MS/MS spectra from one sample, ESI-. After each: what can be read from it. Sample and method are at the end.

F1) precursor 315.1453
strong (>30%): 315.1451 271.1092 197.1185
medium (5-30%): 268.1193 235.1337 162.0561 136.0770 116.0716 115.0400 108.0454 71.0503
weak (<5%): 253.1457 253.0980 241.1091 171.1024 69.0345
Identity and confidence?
Low-mass fragments fit 136.0770 C8H10NO-, 116.0716 C5H10NO2-, 115.0400 C5H7O3-, 108.0454 C6H6NO-, 71.0503 C4H7O-. Ranked ion formulas (unconfirmed): C16H19N4O3- (score 0.09, explains 94%). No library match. CE 27.5.

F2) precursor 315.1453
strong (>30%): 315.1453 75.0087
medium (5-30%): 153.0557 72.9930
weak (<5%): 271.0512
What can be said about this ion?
Assigned ions: 153.0557 C8H9O3-, 75.0087 C2H3O3-, 72.9930 C2HO3-. Ion C15H23O7-, likely [M-H]- of C15H24O7; structure open. CE 27.5.

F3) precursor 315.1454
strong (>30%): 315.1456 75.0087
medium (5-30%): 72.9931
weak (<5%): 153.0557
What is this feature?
Peaks explained: 75.0087 C2H3O3-, 72.9931 C2HO3-. Ion C15H23O7-, likely [M-H]- of C15H24O7; structure open. CE 27.5.

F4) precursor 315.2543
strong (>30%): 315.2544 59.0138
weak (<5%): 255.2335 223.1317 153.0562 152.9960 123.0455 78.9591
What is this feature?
Main product ions: 255.2335 C16H31O2-, 59.0138 C2H3O2-. Ion C18H35O4-, likely [M-H]- of C18H36O4; structure open. CE 27.5.
Chance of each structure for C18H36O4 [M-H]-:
3,18-dihydroxyoctadecanoate, O=C(O)CC(O)CCCCCCCCCCCCCCCO, p=0.18
3,9-dihydroxyoctadecanoic acid, CCCCCCCCCC(O)CCCCCC(O)CC(=O)O, p=0.05
3,10-dihydroxyoctadecanoic acid, CCCCCCCCC(O)CCCCCCC(O)CC(=O)O, p=0.05
3,17-dihydroxyoctadecanoic acid, CC(O)CCCCCCCCCCCCCC(O)CC(=O)O, p=0.04
CCCCC(O)CCCCCCCCCCC(O)CC(=O)O (in silico), p=0.03
other, p=0.65

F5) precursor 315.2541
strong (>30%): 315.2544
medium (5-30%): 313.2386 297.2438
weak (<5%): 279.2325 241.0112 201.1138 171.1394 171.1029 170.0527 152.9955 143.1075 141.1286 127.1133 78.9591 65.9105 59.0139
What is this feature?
Neutral losses: H2O to 297.2438, 2 H2O to 279.2325. Main product ions: 297.2438 C18H33O3-, 279.2325 C18H31O2-, 171.1029 C9H15O3-, 143.1075 C8H15O2-, 141.1286 C9H17O-, 127.1133 C8H15O-. Likely 9,10-Dihydroxystearic acid, CCCCCCCCC(O)C(O)CCCCCCCC(=O)O or a close isomer (C18H36O4, [M-H]-). Class: Fatty Acyls. CE 27.5.
Chance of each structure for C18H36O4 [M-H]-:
9,10-Dihydroxystearic acid, CCCCCCCCC(O)C(O)CCCCCCCC(=O)O, p=0.81
10,11-dihydroxy stearic acid, CCCCCCCC(O)C(O)CCCCCCCCC(=O)O, p=0.03
other, p=0.16

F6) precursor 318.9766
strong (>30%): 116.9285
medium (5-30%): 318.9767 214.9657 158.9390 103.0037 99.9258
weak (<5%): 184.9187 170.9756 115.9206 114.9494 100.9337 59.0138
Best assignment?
Likely inorganic or metal-containing ion. CE 27.5.

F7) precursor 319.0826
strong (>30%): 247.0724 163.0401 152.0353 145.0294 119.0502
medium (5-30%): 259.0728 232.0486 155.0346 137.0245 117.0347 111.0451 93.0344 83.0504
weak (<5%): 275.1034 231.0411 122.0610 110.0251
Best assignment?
Low-mass fragments fit 111.0451 C6H7O2-, 93.0344 C6H5O-, 83.0504 C5H7O-. No confident formula. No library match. CE 27.5.

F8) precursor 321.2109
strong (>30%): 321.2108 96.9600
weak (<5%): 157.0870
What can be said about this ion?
Best ion formula, uncertain: C16H33O4S-. Class: Organic sulfuric acids and derivatives. CE 27.5.

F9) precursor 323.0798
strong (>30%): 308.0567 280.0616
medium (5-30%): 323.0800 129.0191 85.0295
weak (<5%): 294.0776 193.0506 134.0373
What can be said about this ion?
Low-mass fragments fit 85.0295 C4H5O2-. Ranked ion formulas (unconfirmed): C15H16ClN2O4- (score 0.09, explains 97%). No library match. CE 27.5.

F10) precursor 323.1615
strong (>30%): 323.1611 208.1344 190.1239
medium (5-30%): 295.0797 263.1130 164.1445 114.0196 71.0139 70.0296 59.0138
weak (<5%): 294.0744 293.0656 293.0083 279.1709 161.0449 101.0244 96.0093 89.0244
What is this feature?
Main product ions: 208.1344 C12H18NO2-, 190.1239 C12H16NO-. Ion C16H23N2O5-, likely [M-H]- of C16H24N2O5; structure open. Class: Carboxylic acids and derivatives. CE 27.5.

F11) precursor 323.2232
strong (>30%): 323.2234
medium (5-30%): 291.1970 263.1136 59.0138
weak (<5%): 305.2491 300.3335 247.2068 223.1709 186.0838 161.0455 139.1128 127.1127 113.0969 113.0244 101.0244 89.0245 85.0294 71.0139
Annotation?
Neutral losses: CH4O to 291.1970. Ion C19H31O4-, likely [M-H]- of C19H32O4; structure open. CE 27.5.

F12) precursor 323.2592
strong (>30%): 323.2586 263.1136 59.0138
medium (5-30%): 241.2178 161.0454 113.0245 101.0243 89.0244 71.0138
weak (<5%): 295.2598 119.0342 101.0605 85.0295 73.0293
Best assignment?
Assigned ions: 241.2178 C15H29O2-, 113.0245 C5H5O3-, 101.0243 C4H5O3-, 59.0138 C2H3O2-. Ion C20H35O3-, likely [M-H]- of C20H36O3; structure open. CE 27.5.

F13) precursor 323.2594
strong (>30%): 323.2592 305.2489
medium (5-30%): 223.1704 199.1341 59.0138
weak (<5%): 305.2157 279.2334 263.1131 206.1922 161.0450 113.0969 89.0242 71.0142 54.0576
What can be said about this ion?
Neutral losses: H2O to 305.2489. Peaks explained: 305.2489 C20H33O2-, 199.1341 C11H19O3-, 59.0138 C2H3O2-. Tentatively the lipid FA 20:2;O (C20H36O3, [M-H]-). CE 27.5.

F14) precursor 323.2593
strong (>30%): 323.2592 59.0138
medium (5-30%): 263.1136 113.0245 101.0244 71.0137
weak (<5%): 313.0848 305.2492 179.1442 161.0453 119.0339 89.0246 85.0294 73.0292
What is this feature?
Fragment formulas: 101.0244 C4H5O3-, 71.0137 C3H3O2-, 59.0138 C2H3O2-. Ion C20H35O3-, likely [M-H]- of C20H36O3; structure open. CE 27.5.

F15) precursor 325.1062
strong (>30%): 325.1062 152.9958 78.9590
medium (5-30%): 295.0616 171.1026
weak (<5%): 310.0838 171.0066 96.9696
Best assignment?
Main product ions: 152.9958 C3H6O5P-, 78.9590 O3P-. Ion C12H22O8P-, likely [M-H]- of C12H23O8P; structure open. Class: Glycerophospholipids. CE 27.5.

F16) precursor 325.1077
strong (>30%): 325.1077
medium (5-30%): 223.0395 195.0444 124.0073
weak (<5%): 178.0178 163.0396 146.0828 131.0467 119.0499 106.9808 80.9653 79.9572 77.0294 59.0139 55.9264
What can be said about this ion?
Likely CC(C)(CO)C(O)C(=O)NCCC(=O)NCCS(=O)(=O)O (C11H22N2O7S, [M-H]-). Class: Carboxylic acids and derivatives. CE 27.5.
Chance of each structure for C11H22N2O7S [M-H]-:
CC(C)(CO)C(O)C(=O)NCCC(=O)NCCS(=O)(=O)O, p=0.75
other, p=0.25

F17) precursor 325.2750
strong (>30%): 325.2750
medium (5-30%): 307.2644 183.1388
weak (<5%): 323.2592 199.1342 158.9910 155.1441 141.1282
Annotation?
Neutral losses: H2O to 307.2644. Tentatively the lipid FA 20:1;O (C20H38O3, [M-H]-). CE 27.5.

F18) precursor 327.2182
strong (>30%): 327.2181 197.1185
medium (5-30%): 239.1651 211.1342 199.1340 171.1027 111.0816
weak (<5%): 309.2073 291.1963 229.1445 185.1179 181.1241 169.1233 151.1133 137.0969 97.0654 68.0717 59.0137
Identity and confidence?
Neutral losses: 2 H2O to 291.1963. Fragment formulas: 239.1651 C14H23O3-, 211.1342 C12H19O3-, 199.1340 C11H19O3-, 197.1185 C11H17O3-. Ion C18H31O5-, likely [M-H]- of C18H32O5; structure open. Class: Fatty Acyls. CE 27.5.

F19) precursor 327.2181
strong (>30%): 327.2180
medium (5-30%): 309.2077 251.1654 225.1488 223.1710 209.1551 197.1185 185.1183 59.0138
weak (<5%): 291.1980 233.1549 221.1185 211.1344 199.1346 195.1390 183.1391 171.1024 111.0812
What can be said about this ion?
Neutral losses: H2O to 309.2077, 2 H2O to 291.1980. Tentatively the lipid FA 18:2;O3 (C18H32O5, [M-H]-). CE 27.5.

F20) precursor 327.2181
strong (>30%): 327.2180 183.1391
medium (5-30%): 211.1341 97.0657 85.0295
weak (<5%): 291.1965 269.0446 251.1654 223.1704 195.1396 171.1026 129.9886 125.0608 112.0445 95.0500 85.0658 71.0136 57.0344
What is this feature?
Neutral losses: 2 H2O to 291.1965. Ion C18H31O5-, likely [M-H]- of C18H32O5; structure open. Class: Fatty Acyls. CE 27.5.

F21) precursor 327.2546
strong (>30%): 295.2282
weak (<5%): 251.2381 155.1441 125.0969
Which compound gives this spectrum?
Neutral losses: CH4O to 295.2282. Assigned ions: 295.2282 C18H31O3-, 155.1441 C10H19O-. Tentatively 18-methoxy-18-oxooctadecanoic acid, COC(=O)CCCCCCCCCCCCCCCCC(=O)O or a related isomer (C19H36O4, [M-H]-). Class: Fatty Acyls. CE 27.5.
Chance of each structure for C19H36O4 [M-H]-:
18-methoxy-18-oxooctadecanoic acid, COC(=O)CCCCCCCCCCCCCCCCC(=O)O, p=0.54
other, p=0.46

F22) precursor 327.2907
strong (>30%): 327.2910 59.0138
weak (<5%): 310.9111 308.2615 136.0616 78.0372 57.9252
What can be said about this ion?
Best ion formula, uncertain: C20H39O3-. CE 27.5.

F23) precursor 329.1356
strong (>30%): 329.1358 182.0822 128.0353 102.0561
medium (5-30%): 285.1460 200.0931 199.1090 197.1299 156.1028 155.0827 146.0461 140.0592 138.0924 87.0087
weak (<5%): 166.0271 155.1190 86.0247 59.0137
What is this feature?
Neutral losses: CO2 to 285.1460, C5H7NO3 to 200.0931. Assigned ions: 182.0822 C9H12NO3-, 128.0353 C5H6NO3-. Best ion formula, uncertain: C14H21N2O7-. Class: Carboxylic acids and derivatives. CE 27.5.

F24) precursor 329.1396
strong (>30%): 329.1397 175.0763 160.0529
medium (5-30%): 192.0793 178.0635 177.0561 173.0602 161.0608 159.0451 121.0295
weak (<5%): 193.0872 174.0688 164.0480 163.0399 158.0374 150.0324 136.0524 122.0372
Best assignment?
Fragment formulas: 175.0763 C11H11O2-, 173.0602 C11H9O2-, 161.0608 C10H9O2-, 159.0451 C10H7O2-. Tentatively Imperanene, COc1cc(C=CC(CO)Cc2ccc(O)c(OC)c2)ccc1O or a related isomer (C19H22O5, [M-H]-). CE 27.5.
Chance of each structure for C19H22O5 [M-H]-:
Imperanene, COc1cc(C=CC(CO)Cc2ccc(O)c(OC)c2)ccc1O, p=0.35
other, p=0.65

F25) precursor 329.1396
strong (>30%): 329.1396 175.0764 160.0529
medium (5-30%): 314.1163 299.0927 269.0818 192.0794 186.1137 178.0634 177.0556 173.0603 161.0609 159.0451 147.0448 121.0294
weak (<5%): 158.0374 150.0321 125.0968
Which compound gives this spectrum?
Main product ions: 299.0927 C17H15O5-, 269.0818 C16H13O4-, 175.0764 C11H11O2-, 173.0603 C11H9O2-, 161.0609 C10H9O2-, 159.0451 C10H7O2-. Tentatively Imperanene, COc1cc(C=CC(CO)Cc2ccc(O)c(OC)c2)ccc1O or a related isomer (C19H22O5, [M-H]-). CE 27.5.
Chance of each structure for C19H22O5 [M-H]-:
Imperanene, COc1cc(C=CC(CO)Cc2ccc(O)c(OC)c2)ccc1O, p=0.35
other, p=0.65

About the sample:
Species named by the depositors: Coptis chinensis
Acquired on: Q Exactive
Title: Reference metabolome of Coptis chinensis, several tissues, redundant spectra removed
